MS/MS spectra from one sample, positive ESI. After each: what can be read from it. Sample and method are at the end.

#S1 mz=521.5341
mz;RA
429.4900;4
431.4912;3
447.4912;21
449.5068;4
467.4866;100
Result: Reads as inorganic or metal-containing ion. This scan alone may not settle the call. (p = 0.78). It comes off at 71.5 min.

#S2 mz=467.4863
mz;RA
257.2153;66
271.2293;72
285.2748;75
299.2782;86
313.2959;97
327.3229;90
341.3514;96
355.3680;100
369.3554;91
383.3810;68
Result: Ion formula probably C31H63O2+. This scan alone may not settle the call. Some main peaks are unassigned, so the spectrum may be mixed. It comes off at 71.5 min.

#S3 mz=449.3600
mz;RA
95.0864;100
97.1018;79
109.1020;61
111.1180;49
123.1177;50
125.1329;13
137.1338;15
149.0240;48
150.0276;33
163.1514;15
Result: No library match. No confident formula. Small ions: 137.1338 C10H17+, 125.1329 C9H17+, 123.1177 C9H15+, 111.1180 C8H15+, 109.1020 C8H13+, 97.1018 C7H13+, 95.0864 C7H11+. It comes off at 71.5 min.

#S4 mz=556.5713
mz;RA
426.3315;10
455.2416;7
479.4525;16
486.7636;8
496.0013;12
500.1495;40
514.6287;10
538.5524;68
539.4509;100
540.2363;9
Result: Ion formula probably C35H74NO3+. It comes off at 71.6 min.

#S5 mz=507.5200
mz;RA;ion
95.0864;100;C7H11+
97.1021;72;C7H13+
109.1021;74;C8H13+
111.1178;33;C8H15+
121.1023;20;C9H13+
123.1179;40;C9H15+
135.1180;24;C10H15+
139.1128;26;C9H15O+
149.1337;25;C11H17+
453.4705;48;C30H61O2+ loss of C4H6
Result: Ion formula probably C34H67O2+. (p = 0.78). It comes off at 71.7 min.

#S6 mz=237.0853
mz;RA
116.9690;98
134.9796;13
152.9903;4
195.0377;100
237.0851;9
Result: Likely calcium adduct ion: CaC8H21O3S+. (p = 0.93). It comes off at 71.7 min.

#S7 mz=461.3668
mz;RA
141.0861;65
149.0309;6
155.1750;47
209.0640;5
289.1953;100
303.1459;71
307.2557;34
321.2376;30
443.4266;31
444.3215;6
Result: Ion formula probably C29H49O4+. This scan alone may not settle the call. Some main peaks are unassigned, so the spectrum may be mixed. It comes off at 71.8 min.

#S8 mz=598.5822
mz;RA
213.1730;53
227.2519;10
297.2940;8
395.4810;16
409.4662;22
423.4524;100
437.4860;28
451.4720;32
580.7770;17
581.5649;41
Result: Ion formula probably C37H76NO4+. It comes off at 71.9 min.

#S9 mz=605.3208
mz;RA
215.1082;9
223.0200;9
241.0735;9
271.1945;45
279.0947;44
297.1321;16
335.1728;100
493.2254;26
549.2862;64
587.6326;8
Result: The ion is C33H51O6P2+. This scan alone may not settle the call. It comes off at 71.9 min.

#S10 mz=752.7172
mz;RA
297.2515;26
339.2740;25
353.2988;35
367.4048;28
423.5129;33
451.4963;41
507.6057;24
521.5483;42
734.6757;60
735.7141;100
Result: Ion formula probably C47H94NO5+. It comes off at 71.9 min.

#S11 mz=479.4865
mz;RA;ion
95.0864;86;C7H11+
97.1021;100;C7H13+
109.1021;73;C8H13+
111.1178;52;C8H15+
121.1022;46;C9H13+
135.1180;65;C10H15+
139.1129;52;C9H15O+
149.1336;56;C11H17+
219.2125;58;C16H27+
425.4388;60;C28H57O2+ loss of C4H6
Result: Tentatively [(Z)-tetradec-5-enyl] octadecanoate, CCCCCCCCC=CCCCCOC(=O)CCCCCCCCCCCCCCCCC or a related isomer (C32H62O2, [M+H]+). (p = 0.50). It comes off at 71.9 min.

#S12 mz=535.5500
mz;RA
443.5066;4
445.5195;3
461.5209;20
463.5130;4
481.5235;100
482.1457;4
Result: Reads as inorganic or metal-containing ion. This scan alone may not settle the call. (p = 0.78). It comes off at 72.0 min.

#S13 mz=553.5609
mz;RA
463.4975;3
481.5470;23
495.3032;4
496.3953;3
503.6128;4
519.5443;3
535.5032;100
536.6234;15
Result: Ion formula probably C36H73O3+. Another ion of the same compound would help confirm this. Some main peaks are unassigned, so the spectrum may be mixed. It comes off at 72.0 min.

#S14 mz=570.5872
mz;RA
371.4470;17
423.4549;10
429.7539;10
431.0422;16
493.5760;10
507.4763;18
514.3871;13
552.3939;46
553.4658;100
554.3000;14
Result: Ion formula probably C36H76NO3+. This scan alone may not settle the call. It comes off at 72.0 min.

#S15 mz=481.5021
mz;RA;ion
95.0864;34;C7H11+
97.1021;44;C7H13+
103.0763;55;C5H11O2+
121.1022;29;C9H13+
125.0972;32;C8H13O+
135.1180;37;C10H15+
139.1129;37;C9H15O+
149.1337;30;C11H17+
153.1287;29;C10H17O+
481.5029;100;C32H65O2+ precursor
Result: Tentatively Methyl hentriacontanoate, CCCCCCCCCCCCCCCCCCCCCCCCCCCCCCC(=O)OC or a related isomer (C32H64O2, [M+H]+). Likely class: Fatty Acyls. (p = 0.51). It comes off at 72.0 min.
Structure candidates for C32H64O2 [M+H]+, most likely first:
  Methyl hentriacontanoate, CCCCCCCCCCCCCCCCCCCCCCCCCCCCCCC(=O)OC 0.21
  ethyl triacontanoate, CCCCCCCCCCCCCCCCCCCCCCCCCCCCCC(=O)OCC 0.05
  hexyl hexacosanoate, CCCCCCCCCCCCCCCCCCCCCCCCCC(=O)OCCCCCC 0.04
  none of these 0.70

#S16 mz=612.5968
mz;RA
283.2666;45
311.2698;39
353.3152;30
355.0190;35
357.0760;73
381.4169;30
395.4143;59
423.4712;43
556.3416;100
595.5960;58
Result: Ion formula probably C38H78NO4+. Some main peaks are unassigned, so the spectrum may be mixed. It comes off at 72.2 min.

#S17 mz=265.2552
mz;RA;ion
95.0864;23;C7H11+
97.1021;26;C7H13+
109.1021;18;C8H13+
111.0814;13;C7H11O+
111.1179;12;C8H15+
121.1022;14;C9H13+
135.1179;16;C10H15+
149.1336;12;C11H17+
247.2441;21;C18H31+ loss of H2O
265.2548;100;C18H33O+ precursor
Result: The ion is C18H33O+. Likely class: Fatty Acyls. (p = 1.00). It comes off at 72.2 min.

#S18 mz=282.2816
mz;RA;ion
95.0864;9;C7H11+
97.1021;14;C7H13+
111.1179;10;C8H15+
114.0924;11;C6H12NO+
128.1082;9;C7H14NO+
135.1180;10;C10H15+
149.1338;8;C11H17+
247.2443;31;C18H31+ loss of H2O + NH3
265.2551;28;C18H33O+ loss of NH3
282.2817;100;C18H36NO+ precursor
Result: Tentatively the lipid FA 18:1 amide (C18H35NO, [M+H]+). (p = 0.53). It comes off at 72.4 min.

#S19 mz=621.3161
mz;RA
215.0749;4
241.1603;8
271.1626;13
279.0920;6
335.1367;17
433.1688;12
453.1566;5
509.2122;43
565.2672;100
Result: The ion is C33H51O7P2+. This scan alone may not settle the call. It comes off at 72.4 min.

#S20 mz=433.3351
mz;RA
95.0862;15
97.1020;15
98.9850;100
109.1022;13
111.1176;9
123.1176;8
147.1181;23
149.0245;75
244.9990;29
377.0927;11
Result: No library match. No confident formula. Small ions: 147.1181 C11H15+, 123.1176 C9H15+, 111.1176 C8H15+, 109.1022 C8H13+, 97.1020 C7H13+, 95.0862 C7H11+. It comes off at 72.4 min.

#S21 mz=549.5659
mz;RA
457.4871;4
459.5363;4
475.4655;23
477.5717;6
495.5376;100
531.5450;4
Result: Reads as inorganic or metal-containing ion. This scan alone may not settle the call. (p = 0.77). It comes off at 72.5 min.

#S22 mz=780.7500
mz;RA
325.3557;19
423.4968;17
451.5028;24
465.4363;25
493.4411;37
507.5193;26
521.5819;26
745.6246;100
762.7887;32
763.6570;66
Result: Ion formula probably C49H98NO5+. Some main peaks are unassigned, so the spectrum may be mixed. It comes off at 72.6 min.

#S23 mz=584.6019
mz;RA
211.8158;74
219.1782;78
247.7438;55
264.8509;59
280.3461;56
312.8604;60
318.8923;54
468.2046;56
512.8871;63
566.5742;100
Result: Reads as inorganic or metal-containing ion. (p = 0.65). It comes off at 72.6 min.

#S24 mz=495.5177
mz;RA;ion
95.0864;50;C7H11+
97.1021;68;C7H13+
103.0762;64;C5H11O2+
125.0970;43;C8H13O+
135.1179;47;C10H15+
139.1128;51;C9H15O+
149.1334;45;C11H17+
153.1285;43;C10H17O+
439.2064;58;
495.5235;100;C33H67O2+ precursor
Result: Ion formula probably C33H67O2+. (p = 0.59). It comes off at 72.6 min.

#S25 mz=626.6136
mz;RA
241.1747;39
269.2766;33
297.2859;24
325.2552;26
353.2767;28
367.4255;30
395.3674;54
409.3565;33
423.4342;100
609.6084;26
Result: Reads as inorganic or metal-containing ion. This scan alone may not settle the call. (p = 0.78). It comes off at 72.7 min.

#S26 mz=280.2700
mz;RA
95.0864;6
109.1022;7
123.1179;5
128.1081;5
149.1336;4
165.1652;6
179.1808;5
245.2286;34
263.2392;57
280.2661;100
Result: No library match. No confident formula. It comes off at 72.7 min.

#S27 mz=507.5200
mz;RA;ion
95.0864;100;C7H11+
97.1021;80;C7H13+
109.1022;80;C8H13+
111.1179;44;C8H15+
121.1020;31;C9H13+
123.1179;43;C9H15+
135.1180;45;C10H15+
139.1130;30;C9H15O+
149.1336;36;C11H17+
453.4694;37;C30H61O2+ loss of C4H6
Result: Ion formula probably C34H67O2+. (p = 0.78). It comes off at 72.7 min.

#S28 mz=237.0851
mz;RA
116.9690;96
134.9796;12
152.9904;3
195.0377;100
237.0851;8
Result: Likely calcium adduct ion: CaC8H21O3S+. (p = 0.93). It comes off at 72.8 min.

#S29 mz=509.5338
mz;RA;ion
95.0864;33;C7H11+
97.1020;38;C7H13+
103.0762;38;C5H11O2+
109.1021;26;C8H13+
135.1178;31;C10H15+
139.1129;31;C9H15O+
223.0536;100;
279.1168;26;
453.1264;69;
509.5400;60;
Result: Ion formula probably C34H69O2+. Likely class: Fatty Acyls. (p = 0.80). It comes off at 73.1 min.

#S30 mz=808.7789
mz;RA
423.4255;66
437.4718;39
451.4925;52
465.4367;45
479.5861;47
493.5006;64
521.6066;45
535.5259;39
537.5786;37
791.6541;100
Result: Ion formula probably C51H102NO5+. This scan alone may not settle the call. It comes off at 73.4 min.

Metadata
Species: Mus musculus
Instrument: LTQ Orbitrap Velos
Preparation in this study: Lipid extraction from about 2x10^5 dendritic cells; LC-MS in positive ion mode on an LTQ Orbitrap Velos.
Time: 0 h
Material: dendritic cells
Treatment: untreated
Method: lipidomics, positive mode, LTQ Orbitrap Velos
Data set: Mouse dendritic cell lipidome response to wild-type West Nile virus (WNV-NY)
Tags: omics, proteomics, West Nile virus
MassIVE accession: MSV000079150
